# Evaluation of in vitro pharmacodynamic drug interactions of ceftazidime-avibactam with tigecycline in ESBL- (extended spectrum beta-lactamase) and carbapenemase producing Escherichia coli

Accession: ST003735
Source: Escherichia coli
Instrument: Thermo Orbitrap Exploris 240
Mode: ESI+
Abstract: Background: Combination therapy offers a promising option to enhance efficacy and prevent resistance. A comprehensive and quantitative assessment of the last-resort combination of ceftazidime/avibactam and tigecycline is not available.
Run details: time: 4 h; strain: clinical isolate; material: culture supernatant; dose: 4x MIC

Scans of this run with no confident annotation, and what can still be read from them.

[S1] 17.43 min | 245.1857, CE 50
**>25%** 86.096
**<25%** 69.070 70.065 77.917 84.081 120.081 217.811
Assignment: Tentatively H-Leu-Ile-OH, CCC(C)C(NC(=O)C(N)CC(C)C)C(=O)O or a related isomer (C12H24N2O3, [M+H]+). Class: Carboxylic acids and derivatives. Estimated probability 0.57.
Annotated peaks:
86.096: C5H12N+
84.081: C5H10N+
70.065: C4H8N+

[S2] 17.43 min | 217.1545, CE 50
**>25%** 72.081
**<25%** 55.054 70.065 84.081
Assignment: C10H21N2O3+; most likely C10H20N2O3 as [M+H]+. No structure assigned. Estimated probability 0.87.
Annotated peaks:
84.081: C5H10N+
72.081: C4H10N+
70.065: C4H8N+
55.054: C4H7+
Ranked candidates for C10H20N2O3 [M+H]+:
0.13 Valylvaline, CC(C)C(N)C(=O)NC(C(=O)O)C(C)C
0.87 something else

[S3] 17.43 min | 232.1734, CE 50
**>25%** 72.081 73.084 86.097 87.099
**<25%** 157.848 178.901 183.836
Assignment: Tentatively ValylIsoleucine, CCC(C)C(NC(=O)C(N)C(C)C)C(=O)O or a related isomer (C11H22N2O3, [M+H]+). The selected precursor is its M+1 isotope peak. Estimated probability 0.51.

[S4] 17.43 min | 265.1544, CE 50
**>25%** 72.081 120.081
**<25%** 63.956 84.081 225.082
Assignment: C14H21N2O3+; most likely C14H20N2O3 as [M+H]+. No structure assigned. Class: Carboxylic acids and derivatives. Estimated probability 0.82.
Annotated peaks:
120.081: C8H10N+
84.081: C5H10N+
72.081: C4H10N+
Ranked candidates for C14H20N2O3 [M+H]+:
0.29 Valylphenylalanine, CC(C)C(N)C(=O)NC(Cc1ccccc1)C(=O)O
0.06 Phenylalanylvaline, CC(C)C(NC(=O)C(N)Cc1ccccc1)C(=O)O
0.65 something else

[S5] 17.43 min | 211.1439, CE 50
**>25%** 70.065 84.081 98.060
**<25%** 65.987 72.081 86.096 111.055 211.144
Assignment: C11H19N2O2+; most likely C11H18N2O2 as [M+H]+. No structure assigned. Estimated probability 0.84. The spectrum may be mixed.
Annotated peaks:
211.144: C11H19N2O2+ precursor
111.055: C5H7N2O+
98.060: C5H8NO+
86.096: C5H12N+
84.081: C5H10N+
72.081: C4H10N+
70.065: C4H8N+
Ranked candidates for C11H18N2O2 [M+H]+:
0.25 Cyclo(proline-leucine), CC(C)CC1NC(=O)C2CCCN2C1=O
0.07 CC(C)C1C(=O)N2CCCC2C(=O)N1C
0.68 something else

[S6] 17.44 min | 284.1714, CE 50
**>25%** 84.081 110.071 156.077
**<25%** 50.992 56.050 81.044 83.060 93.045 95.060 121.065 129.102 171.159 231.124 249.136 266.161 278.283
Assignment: Tentatively Histidinyl-Lysine, NCCCCC(NC(=O)C(N)Cc1c[nH]cn1)C(=O)O or a related isomer (C12H21N5O3, [M+H]+). Estimated probability 0.51.
Annotated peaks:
156.077: C6H10N3O2+
129.102: C6H13N2O+
110.071: C5H8N3+
95.060: C5H7N2+
84.081: C5H10N+
83.060: C4H7N2+
Ranked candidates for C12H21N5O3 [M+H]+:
0.33 Histidinyl-Lysine, NCCCCC(NC(=O)C(N)Cc1c[nH]cn1)C(=O)O
0.14 lysylhistidine, NCCCCC(N)C(=O)NC(Cc1cnc[nH]1)C(=O)O
0.53 something else

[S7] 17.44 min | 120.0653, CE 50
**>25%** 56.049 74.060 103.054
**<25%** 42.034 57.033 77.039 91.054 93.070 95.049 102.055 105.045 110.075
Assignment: Composition C4H10NO3+; not identified further.

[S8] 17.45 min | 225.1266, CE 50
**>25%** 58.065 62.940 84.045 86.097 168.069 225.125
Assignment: Tentative composition C8H21N2O3S+. Estimated probability 0.60. The spectrum may be mixed.
Annotated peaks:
225.125: C8H21N2O3S+ precursor
168.069: C5H14NO3S+ (loss of C3H7N)
86.097: C5H12N+
84.045: C4H6NO+
58.065: C3H8N+
Ranked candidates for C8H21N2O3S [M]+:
0.24 3-aminopropyl-dimethyl-(3-sulfopropyl)azanium, C[N+](C)(CCCN)CCCS(=O)(=O)O
0.76 something else

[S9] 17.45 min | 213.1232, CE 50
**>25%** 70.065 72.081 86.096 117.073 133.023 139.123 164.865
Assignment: C10H17N2O3+; most likely C10H16N2O3 as [M+H]+. No structure assigned. Estimated probability 0.87.
Annotated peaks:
139.123: C8H15N2+ (loss of C2H2O3)
86.096: C5H12N+
72.081: C4H10N+
70.065: C4H8N+

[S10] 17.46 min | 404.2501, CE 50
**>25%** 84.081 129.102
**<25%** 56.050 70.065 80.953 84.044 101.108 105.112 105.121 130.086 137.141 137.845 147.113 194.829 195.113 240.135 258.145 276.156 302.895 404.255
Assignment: Tentatively lysylglutamyllysine, NCCCCC(N)C(=O)NC(CCC(=O)O)C(=O)NC(CCCCN)C(=O)O or a related isomer (C17H33N5O6, [M+H]+). Class: Polypeptides. Estimated probability 0.65.
Annotated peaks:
404.255: C17H34N5O6+ precursor
276.156: C11H22N3O5+
258.145: C11H20N3O4+
147.113: C6H15N2O2+
130.086: C6H12NO2+
129.102: C6H13N2O+
84.081: C5H10N+
84.044: C4H6NO+
Ranked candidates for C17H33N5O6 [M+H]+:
0.65 lysylglutamyllysine, NCCCCC(N)C(=O)NC(CCC(=O)O)C(=O)NC(CCCCN)C(=O)O
0.04 glutamyllysyllysine, NCCCCC(NC(=O)C(CCCCN)NC(=O)C(N)CCC(=O)O)C(=O)O
0.31 something else

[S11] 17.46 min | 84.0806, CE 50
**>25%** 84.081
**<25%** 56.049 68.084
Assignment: C5H10N+; most likely C5H9N as [M+H]+. No structure assigned. A better scan would help confirm this. Estimated probability 0.78.
Annotated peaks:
84.081: C5H10N+ precursor
56.049: C3H6N+ (loss of C2H4)
Ranked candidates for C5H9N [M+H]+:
0.31 Pentanenitrile, CCCCC#N
0.03 2-Methylbutyronitrile, CCC(C)C#N
0.66 something else

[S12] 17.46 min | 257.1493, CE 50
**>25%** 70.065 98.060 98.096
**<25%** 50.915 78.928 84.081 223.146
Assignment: C12H21N2O4+; most likely C12H20N2O4 as [M+H]+. No structure assigned. Estimated probability 0.74.
Annotated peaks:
98.096: C6H12N+
98.060: C5H8NO+
84.081: C5H10N+
70.065: C4H8N+
Ranked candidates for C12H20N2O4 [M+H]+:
0.10 CCC(C)C(NC(=O)CN1CCCC1=O)C(=O)O
0.06 CC(C)CC(NC(=O)C1CCCN1C=O)C(=O)O (in silico)
0.05 CCC(C)C(NC(=O)C1CCCN1C=O)C(=O)O (in silico)
0.03 CC(C)CC(NC(=O)CN1CCCC1=O)C(=O)O
0.76 something else

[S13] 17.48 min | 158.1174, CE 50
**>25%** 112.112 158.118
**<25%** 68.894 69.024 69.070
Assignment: C8H16NO2+; most likely C8H15NO2 as [M+H]+. No structure assigned. Estimated probability 0.72.
Annotated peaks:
158.118: C8H16NO2+ precursor
112.112: C7H14N+ (loss of CH2O2)
69.070: C5H9+ (loss of C3H7NO2)

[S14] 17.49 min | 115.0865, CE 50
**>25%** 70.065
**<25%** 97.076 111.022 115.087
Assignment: Composition C5H11N2O+; not identified further. Estimated probability 1.00.
Annotated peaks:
115.087: C5H11N2O+ precursor
97.076: C5H9N2+ (loss of H2O)
70.065: C4H8N+ (loss of CH3NO)
Ranked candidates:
0.30 Ornithine, NCCCC(N)C(=O)O as [M+H-H2O]+
0.07 prolinamide, NC(=O)C1CCCN1 as [M+H]+
0.04 3-aminopiperidin-2-one, NC1CCCNC1=O as [M+H]+
0.59 something else

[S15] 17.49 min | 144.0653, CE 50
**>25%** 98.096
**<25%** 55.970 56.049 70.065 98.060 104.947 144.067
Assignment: C6H10NO3+; most likely C6H9NO3 as [M+H]+. No structure assigned. Much of the strong signal is not assigned to this ion. The spectrum may be mixed.

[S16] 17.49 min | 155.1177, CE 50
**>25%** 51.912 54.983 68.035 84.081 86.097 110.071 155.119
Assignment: C8H15N2O+; most likely C8H14N2O as [M+H]+. No structure assigned. A better scan would help confirm this. Estimated probability 0.72.
Annotated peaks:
155.119: C8H15N2O+ precursor
86.097: C5H12N+ (loss of C3H3NO)
84.081: C5H10N+ (loss of C3H5NO)

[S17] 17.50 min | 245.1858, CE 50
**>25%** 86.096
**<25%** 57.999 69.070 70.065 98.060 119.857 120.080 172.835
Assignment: Tentatively H-Leu-Ile-OH, CCC(C)C(NC(=O)C(N)CC(C)C)C(=O)O or a related isomer (C12H24N2O3, [M+H]+). Estimated probability 0.57.
Annotated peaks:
120.080: C8H10N+
98.060: C5H8NO+
86.096: C5H12N+
70.065: C4H8N+
69.070: C5H9+

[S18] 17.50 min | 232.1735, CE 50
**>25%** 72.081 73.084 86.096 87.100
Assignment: Tentatively ValylIsoleucine, CCC(C)C(NC(=O)C(N)C(C)C)C(=O)O or a related isomer (C11H22N2O3, [M+H]+). Class: Carboxylic acids and derivatives. The selected precursor is its M+1 isotope peak. Estimated probability 0.51.

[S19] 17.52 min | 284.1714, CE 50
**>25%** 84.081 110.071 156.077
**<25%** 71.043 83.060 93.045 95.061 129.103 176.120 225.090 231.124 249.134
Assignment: [M+H]+ of C12H21N5O3; probably lysylhistidine, NCCCCC(N)C(=O)NC(Cc1cnc[nH]1)C(=O)O or a near isomer. Estimated probability 0.72.
Annotated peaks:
156.077: C6H10N3O2+
110.071: C5H8N3+
95.061: C5H7N2+
84.081: C5H10N+
83.060: C4H7N2+
Ranked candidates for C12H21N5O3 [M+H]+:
0.72 lysylhistidine, NCCCCC(N)C(=O)NC(Cc1cnc[nH]1)C(=O)O
0.28 something else
